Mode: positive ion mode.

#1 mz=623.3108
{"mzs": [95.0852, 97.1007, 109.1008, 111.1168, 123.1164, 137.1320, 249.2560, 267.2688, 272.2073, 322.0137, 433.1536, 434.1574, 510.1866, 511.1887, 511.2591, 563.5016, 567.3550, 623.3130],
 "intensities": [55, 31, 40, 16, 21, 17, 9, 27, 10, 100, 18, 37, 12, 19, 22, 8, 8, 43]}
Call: Low-mass fragments fit 137.1320 C10H17+, 123.1164 C9H15+, 111.1168 C8H15+, 109.1008 C8H13+, 97.1007 C7H13+, 95.0852 C7H11+. RT 46.0 min.

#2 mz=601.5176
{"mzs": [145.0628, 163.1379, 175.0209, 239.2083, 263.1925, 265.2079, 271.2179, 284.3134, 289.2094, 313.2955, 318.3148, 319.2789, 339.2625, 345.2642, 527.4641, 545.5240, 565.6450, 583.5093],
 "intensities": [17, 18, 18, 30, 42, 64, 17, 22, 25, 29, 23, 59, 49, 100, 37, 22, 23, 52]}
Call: Tentative composition C39H69O4+. This scan alone may not settle the call. RT 46.3 min.

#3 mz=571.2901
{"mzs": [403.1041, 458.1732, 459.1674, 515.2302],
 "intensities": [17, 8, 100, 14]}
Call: [M+Na]+ of C27H50O7P2; best candidate, uncertain: Belfosdil, CCCCOP(=O)(CC(CCOc1ccccc1)CP(=O)(OCCCC)OCCCC)OCCCC. Likely class: Organic phosphonic acids and derivatives. Estimated probability 0.57. RT 48.4 min.
Assigned peaks: 403.1041 C15H26NaO7P2+ | 459.1674 C19H34NaO7P2+ | 515.2302 C23H42NaO7P2+ loss of C4H8
Candidates for C27H50O7P2 [M+Na]+, with the chance of each: Belfosdil, CCCCOP(=O)(CC(CCOc1ccccc1)CP(=O)(OCCCC)OCCCC)OCCCC: 0.57 | other: 0.43

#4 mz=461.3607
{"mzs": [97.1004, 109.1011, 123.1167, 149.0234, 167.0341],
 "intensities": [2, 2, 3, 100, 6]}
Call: Tentatively 1-O-decyl 2-O-(9-methyldecyl) benzene-1,2-dicarboxylate, CCCCCCCCCCOC(=O)c1ccccc1C(=O)OCCCCCCCCC(C)C or a related isomer (C29H48O4, [M+H]+). Likely class: Benzene and substituted derivatives. Estimated probability 0.52. RT 47.1 min.
Assigned peaks: 149.0234 C8H5O3+ | 167.0341 C8H7O4+
Candidates for C29H48O4 [M+H]+, with the chance of each: 1-O-decyl 2-O-undecyl benzene-1,2-dicarboxylate, CCCCCCCCCCCOC(=O)c1ccccc1C(=O)OCCCCCCCCCC: 0.25 | CCCCCCCCCCCCCCOC(=O)c1ccccc1C(=O)OC(C(C)C)C(C)C: 0.04 | 2-O-heptan-2-yl 1-O-tetradecyl benzene-1,2-dicarboxylate, CCCCCCCCCCCCCCOC(=O)c1ccccc1C(=O)OC(C)CCCCC: 0.03 | 1-O-decyl 2-O-(9-methyldecyl) benzene-1,2-dicarboxylate, CCCCCCCCCCOC(=O)c1ccccc1C(=O)OCCCCCCCCC(C)C: 0.03 | other: 0.65

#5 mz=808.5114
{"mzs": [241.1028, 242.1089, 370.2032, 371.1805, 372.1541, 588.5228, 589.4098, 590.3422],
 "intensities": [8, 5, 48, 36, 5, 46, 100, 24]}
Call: Tentative composition C48H69N3NaO6+. What was isolated is the M+2 isotope of that ion. Estimated probability 0.54. RT 45.7 min.

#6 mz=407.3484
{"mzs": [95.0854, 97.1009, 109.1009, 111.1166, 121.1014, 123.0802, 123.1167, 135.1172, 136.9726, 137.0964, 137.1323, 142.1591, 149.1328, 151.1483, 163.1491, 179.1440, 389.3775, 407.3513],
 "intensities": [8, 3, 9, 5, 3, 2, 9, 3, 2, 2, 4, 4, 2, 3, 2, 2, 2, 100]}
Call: Tentative composition C24H48NaO3+. Estimated probability 0.74. RT 49.3 min.
Assigned peaks: 95.0854 C7H11+ | 97.1009 C7H13+ | 109.1009 C8H13+ | 111.1166 C8H15+ | 121.1014 C9H13+ | 123.0802 C8H11O+ | 123.1167 C9H15+ | 135.1172 C10H15+ | 137.0964 C9H13O+ | 137.1323 C10H17+ | 149.1328 C11H17+ | 151.1483 C11H19+ | 163.1491 C12H19+ | 179.1440 C12H19O+ | 407.3513 C24H48NaO3+ precursor

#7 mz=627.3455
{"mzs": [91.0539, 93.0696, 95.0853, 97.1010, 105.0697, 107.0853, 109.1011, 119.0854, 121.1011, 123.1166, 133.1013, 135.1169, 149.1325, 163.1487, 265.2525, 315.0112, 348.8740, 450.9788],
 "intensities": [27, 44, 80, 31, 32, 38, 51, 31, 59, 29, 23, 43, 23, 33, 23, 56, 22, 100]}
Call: Low-mass fragments fit 163.1487 C12H19+, 149.1325 C11H17+, 135.1169 C10H15+, 133.1013 C10H13+, 123.1166 C9H15+, 121.1011 C9H13+, 119.0854 C9H11+, 109.1011 C8H13+, 107.0853 C8H11+, 105.0697 C8H9+, 97.1010 C7H13+, 95.0853 C7H11+, 93.0696 C7H9+, 91.0539 C7H7+. Commonly read as 91.0539 (benzyl or tropylium), though other structures fit. RT 48.3 min.

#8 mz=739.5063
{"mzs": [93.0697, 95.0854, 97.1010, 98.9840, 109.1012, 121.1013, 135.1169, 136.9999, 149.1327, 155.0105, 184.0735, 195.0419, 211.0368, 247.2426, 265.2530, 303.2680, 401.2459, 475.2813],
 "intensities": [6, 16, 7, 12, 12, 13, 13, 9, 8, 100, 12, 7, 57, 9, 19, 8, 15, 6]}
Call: Low-mass fragments fit 149.1327 C11H17+, 135.1169 C10H15+, 121.1013 C9H13+, 109.1012 C8H13+, 97.1010 C7H13+, 95.0854 C7H11+, 93.0697 C7H9+. RT 48.8 min.

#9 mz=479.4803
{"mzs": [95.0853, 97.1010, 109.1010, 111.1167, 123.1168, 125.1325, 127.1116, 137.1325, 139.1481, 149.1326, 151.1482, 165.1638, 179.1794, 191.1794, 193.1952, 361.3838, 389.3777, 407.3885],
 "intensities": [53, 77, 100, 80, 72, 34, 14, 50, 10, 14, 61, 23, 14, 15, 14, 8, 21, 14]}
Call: Tentative formulas, best first: C32H63O2+ (93% of fragment height). If C32H63O2+: fragment formulas: 407.3885 C27H51O2+, 361.3838 C26H49+, 193.1952 C14H25+, 191.1794 C14H23+, 179.1794 C13H23+, 165.1638 C12H21+, 151.1482 C11H19+, 149.1326 C11H17+, 139.1481 C10H19+, 137.1325 C10H17+, 127.1116 C8H15O+, 125.1325 C9H17+, 123.1168 C9H15+, 111.1167 C8H15+, 109.1010 C8H13+, 97.1010 C7H13+, 95.0853 C7H11+. RT 47.6 min.

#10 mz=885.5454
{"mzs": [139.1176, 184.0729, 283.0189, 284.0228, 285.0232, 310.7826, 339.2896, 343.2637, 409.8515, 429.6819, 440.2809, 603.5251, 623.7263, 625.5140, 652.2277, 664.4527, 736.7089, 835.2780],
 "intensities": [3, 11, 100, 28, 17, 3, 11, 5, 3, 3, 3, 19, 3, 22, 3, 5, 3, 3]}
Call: Tentative composition C47H82O13P+. RT 46.4 min.

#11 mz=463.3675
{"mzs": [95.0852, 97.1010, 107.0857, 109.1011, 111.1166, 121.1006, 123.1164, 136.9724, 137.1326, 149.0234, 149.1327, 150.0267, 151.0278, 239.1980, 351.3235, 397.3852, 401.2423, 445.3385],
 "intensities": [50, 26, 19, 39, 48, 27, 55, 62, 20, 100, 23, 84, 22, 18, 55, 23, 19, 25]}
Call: Low-mass fragments fit 149.1327 C11H17+, 137.1326 C10H17+, 123.1164 C9H15+, 121.1006 C9H13+, 111.1166 C8H15+, 109.1011 C8H13+, 107.0857 C8H11+, 97.1010 C7H13+, 95.0852 C7H11+. RT 48.7 min.

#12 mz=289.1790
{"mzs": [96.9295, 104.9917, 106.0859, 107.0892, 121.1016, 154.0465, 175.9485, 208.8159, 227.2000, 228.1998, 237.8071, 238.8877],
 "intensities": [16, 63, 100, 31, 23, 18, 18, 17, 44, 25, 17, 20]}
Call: Tentative composition C18H25O3+. This scan alone may not settle the call. RT 46.6 min.

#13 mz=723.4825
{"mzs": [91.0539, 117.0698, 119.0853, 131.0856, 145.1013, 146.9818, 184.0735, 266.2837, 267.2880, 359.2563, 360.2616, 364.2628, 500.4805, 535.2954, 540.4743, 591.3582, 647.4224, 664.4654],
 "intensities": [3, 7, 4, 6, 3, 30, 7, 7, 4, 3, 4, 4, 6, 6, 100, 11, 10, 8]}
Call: Low-mass fragments fit 131.0856 C10H11+, 117.0698 C9H9+. RT 46.4 min.

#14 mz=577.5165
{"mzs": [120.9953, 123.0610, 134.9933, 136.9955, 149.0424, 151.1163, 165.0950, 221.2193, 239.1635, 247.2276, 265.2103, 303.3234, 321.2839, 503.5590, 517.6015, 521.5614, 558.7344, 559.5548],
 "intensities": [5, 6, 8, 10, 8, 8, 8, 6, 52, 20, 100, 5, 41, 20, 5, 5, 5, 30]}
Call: Composition C37H69O4+; not identified further. This scan alone may not settle the call. RT 48.2 min.

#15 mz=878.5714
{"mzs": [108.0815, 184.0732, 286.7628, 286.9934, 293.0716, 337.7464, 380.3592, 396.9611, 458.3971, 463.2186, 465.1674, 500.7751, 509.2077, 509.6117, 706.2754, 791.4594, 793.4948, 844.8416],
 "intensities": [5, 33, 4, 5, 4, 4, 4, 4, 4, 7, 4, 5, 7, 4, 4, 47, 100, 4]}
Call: Tentative composition C45H85NO13P+. Another ion of the same compound would help confirm this. RT 46.6 min.

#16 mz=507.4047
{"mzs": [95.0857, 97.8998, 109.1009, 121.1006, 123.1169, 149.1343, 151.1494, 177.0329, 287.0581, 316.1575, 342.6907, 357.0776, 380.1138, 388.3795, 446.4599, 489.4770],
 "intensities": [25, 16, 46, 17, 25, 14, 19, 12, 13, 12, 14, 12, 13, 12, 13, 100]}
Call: Low-mass fragments fit 123.1169 C9H15+, 121.1006 C9H13+, 109.1009 C8H13+, 95.0857 C7H11+. RT 46.0 min.

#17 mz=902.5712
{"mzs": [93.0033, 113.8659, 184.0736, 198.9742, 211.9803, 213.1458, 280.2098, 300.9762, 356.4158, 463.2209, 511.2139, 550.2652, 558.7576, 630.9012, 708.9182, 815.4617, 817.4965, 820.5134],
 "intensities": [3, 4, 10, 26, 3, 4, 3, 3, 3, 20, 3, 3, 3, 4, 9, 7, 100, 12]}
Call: Tentative composition C47H85NO13P+. This scan alone may not settle the call. RT 47.6 min.

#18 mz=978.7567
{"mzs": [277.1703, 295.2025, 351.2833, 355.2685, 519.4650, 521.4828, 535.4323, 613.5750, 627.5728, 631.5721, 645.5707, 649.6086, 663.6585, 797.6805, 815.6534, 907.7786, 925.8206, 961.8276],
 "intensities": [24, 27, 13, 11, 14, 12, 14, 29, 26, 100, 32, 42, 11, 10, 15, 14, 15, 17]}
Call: Tentative composition C57H104NO11+. This scan alone may not settle the call. RT 49.1 min.

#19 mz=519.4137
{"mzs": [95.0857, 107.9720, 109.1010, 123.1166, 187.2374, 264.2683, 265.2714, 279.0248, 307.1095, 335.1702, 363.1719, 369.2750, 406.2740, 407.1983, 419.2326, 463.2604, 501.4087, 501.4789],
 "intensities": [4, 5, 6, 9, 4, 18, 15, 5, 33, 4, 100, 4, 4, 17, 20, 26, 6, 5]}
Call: Tentative composition C31H55N2O4+. This scan alone may not settle the call. Some main peaks are unassigned, so the spectrum may be mixed. RT 47.3 min.

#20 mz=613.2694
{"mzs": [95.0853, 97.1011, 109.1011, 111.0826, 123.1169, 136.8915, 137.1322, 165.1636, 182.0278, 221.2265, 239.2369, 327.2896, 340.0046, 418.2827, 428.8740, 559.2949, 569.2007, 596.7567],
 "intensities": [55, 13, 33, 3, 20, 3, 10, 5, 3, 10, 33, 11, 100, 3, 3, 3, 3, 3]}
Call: Low-mass fragments fit 137.1322 C10H17+, 123.1169 C9H15+, 109.1011 C8H13+, 97.1011 C7H13+, 95.0853 C7H11+. RT 47.7 min.

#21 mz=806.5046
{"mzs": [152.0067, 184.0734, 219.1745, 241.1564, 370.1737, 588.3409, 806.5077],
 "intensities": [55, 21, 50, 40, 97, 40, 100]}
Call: Tentatively CC(C)Cc1cc(Cn2c(=O)n(Cc3cc(CC(C)C)c(O)c(C(C)(C)C)c3)c(=O)n(Cc3cc(CC(C)C)c(O)c(C(C)(C)C)c3)c2=O)cc(C(C)(C)C)c1O or a related isomer (C48H69N3O6, [M+Na]+). Likely class: Benzene and substituted derivatives. Estimated probability 0.51. RT 47.1 min.
Assigned peaks: 152.0067 C3H3N3NaO3+ | 184.0734 C10H11NNaO+ | 219.1745 C15H23O+ | 241.1564 C15H22NaO+ | 370.1737 C18H25N3NaO4+ | 806.5077 C48H69N3NaO6+ precursor
Candidates for C48H69N3O6 [M+Na]+, with the chance of each: Irganox 3114, CC(C)(C)c1cc(Cn2c(=O)n(Cc3cc(C(C)(C)C)c(O)c(C(C)(C)C)c3)c(=O)n(Cc3cc(C(C)(C)C)c(O)c(C(C)(C)C)c3)c2=O)cc(C(C)(C)C)c1O: 0.30 | CC(C)Cc1cc(Cn2c(=O)n(Cc3cc(CC(C)C)c(O)c(C(C)(C)C)c3)c(=O)n(Cc3cc(CC(C)C)c(O)c(C(C)(C)C)c3)c2=O)cc(C(C)(C)C)c1O: 0.03 | other: 0.67

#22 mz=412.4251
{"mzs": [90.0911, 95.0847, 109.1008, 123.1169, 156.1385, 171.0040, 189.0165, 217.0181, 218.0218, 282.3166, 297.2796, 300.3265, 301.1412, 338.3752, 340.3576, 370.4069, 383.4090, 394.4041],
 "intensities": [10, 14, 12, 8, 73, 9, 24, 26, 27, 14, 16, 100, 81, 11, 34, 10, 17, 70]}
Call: Low-mass fragments fit 156.1385 C9H18NO+, 123.1169 C9H15+, 109.1008 C8H13+, 90.0911 C4H12NO+. RT 49.0 min.

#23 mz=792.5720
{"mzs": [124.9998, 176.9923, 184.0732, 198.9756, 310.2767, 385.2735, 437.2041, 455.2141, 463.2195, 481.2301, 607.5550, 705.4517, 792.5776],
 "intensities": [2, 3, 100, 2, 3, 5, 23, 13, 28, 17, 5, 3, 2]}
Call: Likely formula C42H82NO10P ([M+H]+, ion C42H83NO10P+). Likely class: Glycerophospholipids. Estimated probability 0.75. RT 47.2 min.
Assigned peaks: 184.0732 C5H15NO4P+ | 385.2735 C25H37O3+ | 792.5776 C42H83NO10P+ precursor

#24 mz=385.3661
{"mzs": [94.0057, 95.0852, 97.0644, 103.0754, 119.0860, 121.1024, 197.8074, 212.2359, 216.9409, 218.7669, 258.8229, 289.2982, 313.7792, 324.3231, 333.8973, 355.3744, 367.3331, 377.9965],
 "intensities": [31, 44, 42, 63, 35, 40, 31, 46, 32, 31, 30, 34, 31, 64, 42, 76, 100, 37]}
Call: Tentative composition C24H49O3+. Another ion of the same compound would help confirm this. RT 49.4 min.

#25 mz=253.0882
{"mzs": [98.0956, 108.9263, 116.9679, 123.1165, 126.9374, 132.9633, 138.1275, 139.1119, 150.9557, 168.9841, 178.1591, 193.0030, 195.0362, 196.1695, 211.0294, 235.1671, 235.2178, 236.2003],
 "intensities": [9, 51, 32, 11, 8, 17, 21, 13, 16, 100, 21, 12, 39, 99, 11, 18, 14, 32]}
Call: Low-mass fragments fit 139.1119 C9H15O+, 123.1165 C9H15+. RT 47.5 min.

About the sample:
Source: Homo sapiens
Acquired on: LTQ Orbitrap Velos
Study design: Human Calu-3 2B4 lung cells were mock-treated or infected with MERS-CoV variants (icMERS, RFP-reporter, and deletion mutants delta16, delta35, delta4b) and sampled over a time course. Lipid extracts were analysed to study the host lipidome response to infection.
Treatment: MERS-CoV delta35 mutant infection
Time: 18 hours
Method: lipidomics, positive mode
Material: Calu-3 2B4 cells
Dataset: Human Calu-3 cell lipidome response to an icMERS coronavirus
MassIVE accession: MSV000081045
